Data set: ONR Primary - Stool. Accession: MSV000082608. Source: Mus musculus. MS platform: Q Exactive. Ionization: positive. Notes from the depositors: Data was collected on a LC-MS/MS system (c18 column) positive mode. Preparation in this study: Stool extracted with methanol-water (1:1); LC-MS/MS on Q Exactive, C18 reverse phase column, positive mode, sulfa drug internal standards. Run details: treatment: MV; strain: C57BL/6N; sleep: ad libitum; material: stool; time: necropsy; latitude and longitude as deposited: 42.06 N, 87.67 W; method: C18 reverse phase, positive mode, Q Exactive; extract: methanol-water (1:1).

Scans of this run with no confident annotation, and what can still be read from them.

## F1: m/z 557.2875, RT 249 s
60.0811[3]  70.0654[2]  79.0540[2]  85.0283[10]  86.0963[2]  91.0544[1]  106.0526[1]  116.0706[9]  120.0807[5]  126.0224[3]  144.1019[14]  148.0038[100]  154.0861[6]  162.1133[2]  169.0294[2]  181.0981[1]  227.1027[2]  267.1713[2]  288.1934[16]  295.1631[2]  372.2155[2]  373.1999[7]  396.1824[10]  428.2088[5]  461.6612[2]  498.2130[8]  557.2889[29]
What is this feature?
Ion formula probably C25H46N2NaO8S+. Another ion of the same compound would help confirm this. Estimated probability 0.68.
Peak assignments: m/z 85.0283 C4H5O2+ | m/z 116.0706 C5H10NO2+ | m/z 120.0807 C8H10N+ | m/z 144.1019 C7H14NO2+ | m/z 154.0861 C8H12NO2+ | m/z 288.1934 C16H27NNaO2+ | m/z 396.1824 C18H31NNaO5S+ | m/z 498.2130 C22H37NNaO8S+ (loss of C3H9N) | m/z 557.2889 precursor

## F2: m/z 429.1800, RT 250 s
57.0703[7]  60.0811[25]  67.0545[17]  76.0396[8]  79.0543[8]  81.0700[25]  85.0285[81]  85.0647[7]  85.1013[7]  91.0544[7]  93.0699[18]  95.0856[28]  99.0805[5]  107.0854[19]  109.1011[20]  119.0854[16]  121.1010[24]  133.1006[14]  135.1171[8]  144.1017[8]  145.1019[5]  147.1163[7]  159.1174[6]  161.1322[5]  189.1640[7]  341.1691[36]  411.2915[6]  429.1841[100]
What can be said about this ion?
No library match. No formula scored well. Fragments with one fitting formula: 161.1322 C12H17+, 159.1174 C12H15+, 147.1163 C11H15+, 144.1017 C7H14NO2+, 135.1171 C10H15+, 133.1006 C10H13+, 121.1010 C9H13+, 119.0854 C9H11+, 109.1011 C8H13+, 107.0854 C8H11+, 99.0805 C6H11O+, 95.0856 C7H11+, 93.0699 C7H9+, 91.0544 C7H7+, 85.1013 C6H13+, 85.0647 C5H9O+, 85.0285 C4H5O2+, 81.0700 C6H9+, 79.0543 C6H7+, 76.0396 C2H6NO2+, 67.0545 C5H7+, 60.0811 C3H10N+, 57.0703 C4H9+.

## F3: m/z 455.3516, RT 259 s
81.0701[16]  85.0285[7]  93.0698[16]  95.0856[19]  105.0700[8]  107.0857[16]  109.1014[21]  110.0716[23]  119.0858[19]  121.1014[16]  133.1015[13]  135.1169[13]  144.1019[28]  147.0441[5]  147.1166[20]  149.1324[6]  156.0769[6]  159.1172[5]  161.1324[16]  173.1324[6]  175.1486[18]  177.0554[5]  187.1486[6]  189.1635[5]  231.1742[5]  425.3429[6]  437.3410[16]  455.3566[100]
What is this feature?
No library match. No formula scored well. Neutral losses: H2O to 437.3410. Fragments with one fitting formula: 173.1324 C13H17+, 161.1324 C12H17+, 159.1172 C12H15+, 156.0769 C6H10N3O2+, 149.1324 C11H17+, 147.1166 C11H15+, 144.1019 C7H14NO2+, 135.1169 C10H15+, 133.1015 C10H13+, 121.1014 C9H13+, 119.0858 C9H11+, 109.1014 C8H13+, 107.0857 C8H11+, 105.0700 C8H9+, 95.0856 C7H11+, 93.0698 C7H9+, 85.0285 C4H5O2+, 81.0701 C6H9+.

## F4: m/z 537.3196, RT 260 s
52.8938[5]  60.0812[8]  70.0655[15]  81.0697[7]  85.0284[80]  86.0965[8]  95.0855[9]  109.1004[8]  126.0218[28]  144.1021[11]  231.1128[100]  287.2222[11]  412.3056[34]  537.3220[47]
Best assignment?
C25H49N2O8S+; most likely C25H48N2O8S as [M+H]+. No structure assigned. Likely class: Fatty Acyls. A better scan would help confirm this. Estimated probability 0.90.
Chance of each structure for C25H48N2O8S [M+H]+: C[N+](C)(C)CC(CC(=O)[O-])OC(=O)CCCCCCCCCCCCCCC(=O)NCCS(=O)(=O)O (in silico), p=0.17 | none of these, p=0.83
Peak assignments: m/z 60.0812 C3H10N+ | m/z 70.0655 C4H8N+ | m/z 81.0697 C6H9+ | m/z 85.0284 C4H5O2+ | m/z 86.0965 C5H12N+ | m/z 95.0855 C7H11+ | m/z 109.1004 C8H13+ | m/z 126.0218 C2H8NO3S+ | m/z 144.1021 C7H14NO2+ | m/z 231.1128 C13H15N2O2+ | m/z 287.2222 C16H31O4+ | m/z 412.3056 C23H42NO5+ | m/z 537.3220 precursor

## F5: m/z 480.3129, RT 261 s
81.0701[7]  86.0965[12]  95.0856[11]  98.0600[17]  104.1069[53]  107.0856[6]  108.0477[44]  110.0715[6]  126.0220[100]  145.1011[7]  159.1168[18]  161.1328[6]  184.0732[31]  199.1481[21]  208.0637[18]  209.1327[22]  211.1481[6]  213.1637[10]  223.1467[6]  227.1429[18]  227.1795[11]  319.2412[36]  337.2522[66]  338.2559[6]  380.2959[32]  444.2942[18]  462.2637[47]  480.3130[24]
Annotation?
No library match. Formula candidates: C27H46NO4S+ 0.33. Fragments with one fitting formula: 161.1328 C12H17+, 159.1168 C12H15+, 145.1011 C11H13+, 110.0715 C5H8N3+, 107.0856 C8H11+, 104.1069 C5H14NO+, 98.0600 C5H8NO+, 95.0856 C7H11+, 86.0965 C5H12N+, 81.0701 C6H9+.

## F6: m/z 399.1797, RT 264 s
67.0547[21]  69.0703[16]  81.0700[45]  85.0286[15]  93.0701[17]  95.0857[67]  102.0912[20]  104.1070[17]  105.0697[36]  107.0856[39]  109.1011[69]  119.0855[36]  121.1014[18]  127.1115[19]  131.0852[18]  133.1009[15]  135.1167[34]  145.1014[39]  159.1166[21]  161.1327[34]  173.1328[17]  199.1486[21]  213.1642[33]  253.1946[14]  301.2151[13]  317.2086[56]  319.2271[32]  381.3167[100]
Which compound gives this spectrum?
Ion formula probably C16H27N6O4S+. Another ion of the same compound would help confirm this. Estimated probability 0.60.
Peak assignments: m/z 67.0547 C5H7+ | m/z 69.0703 C5H9+ | m/z 81.0700 C6H9+ | m/z 85.0286 C4H5O2+ | m/z 93.0701 C7H9+ | m/z 95.0857 C7H11+ | m/z 102.0912 C5H12NO+ | m/z 104.1070 C5H14NO+ | m/z 105.0697 C8H9+ | m/z 107.0856 C8H11+ | m/z 109.1011 C8H13+ | m/z 119.0855 C9H11+ | m/z 121.1014 C9H13+ | m/z 127.1115 C8H15O+ | m/z 131.0852 C10H11+ | m/z 133.1009 C10H13+ | m/z 135.1167 C10H15+ | m/z 145.1014 C11H13+ | m/z 159.1166 C12H15+ | m/z 161.1327 C12H17+ | m/z 317.2086 C16H25N6O+ (loss of H2O3S)

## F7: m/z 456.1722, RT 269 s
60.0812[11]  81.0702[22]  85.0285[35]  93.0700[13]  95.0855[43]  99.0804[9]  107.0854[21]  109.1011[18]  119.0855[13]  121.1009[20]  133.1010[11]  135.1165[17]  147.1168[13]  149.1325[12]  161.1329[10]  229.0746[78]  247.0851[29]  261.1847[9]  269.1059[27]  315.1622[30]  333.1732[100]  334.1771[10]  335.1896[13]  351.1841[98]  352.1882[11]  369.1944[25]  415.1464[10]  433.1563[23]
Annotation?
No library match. Formula candidates: C18H34NO8S2+ 0.20. Fragments with one fitting formula: 161.1329 C12H17+, 149.1325 C11H17+, 147.1168 C11H15+, 135.1165 C10H15+, 133.1010 C10H13+, 121.1009 C9H13+, 119.0855 C9H11+, 109.1011 C8H13+, 107.0854 C8H11+, 99.0804 C6H11O+, 95.0855 C7H11+, 93.0700 C7H9+, 85.0285 C4H5O2+, 81.0702 C6H9+, 60.0812 C3H10N+.

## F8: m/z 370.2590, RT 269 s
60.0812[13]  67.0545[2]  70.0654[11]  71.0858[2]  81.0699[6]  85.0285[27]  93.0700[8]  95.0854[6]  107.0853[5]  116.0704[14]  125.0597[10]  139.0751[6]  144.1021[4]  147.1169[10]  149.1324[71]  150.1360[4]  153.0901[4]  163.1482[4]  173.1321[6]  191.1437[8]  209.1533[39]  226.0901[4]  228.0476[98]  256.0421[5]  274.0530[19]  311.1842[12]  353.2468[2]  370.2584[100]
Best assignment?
Ion formula probably C20H36NO5+. Estimated probability 0.70.
Peak assignments: m/z 60.0812 C3H10N+ | m/z 70.0654 C4H8N+ | m/z 81.0699 C6H9+ | m/z 85.0285 C4H5O2+ | m/z 93.0700 C7H9+ | m/z 95.0854 C7H11+ | m/z 107.0853 C8H11+ | m/z 116.0704 C5H10NO2+ | m/z 125.0597 C7H9O2+ | m/z 139.0751 C8H11O2+ | m/z 144.1021 C7H14NO2+ | m/z 147.1169 C11H15+ | m/z 149.1324 C11H17+ | m/z 163.1482 C12H19+ | m/z 173.1321 C13H17+ | m/z 191.1437 C13H19O+ | m/z 209.1533 C13H21O2+ | m/z 311.1842 C17H27O5+ (loss of C3H9N) | m/z 370.2584 precursor
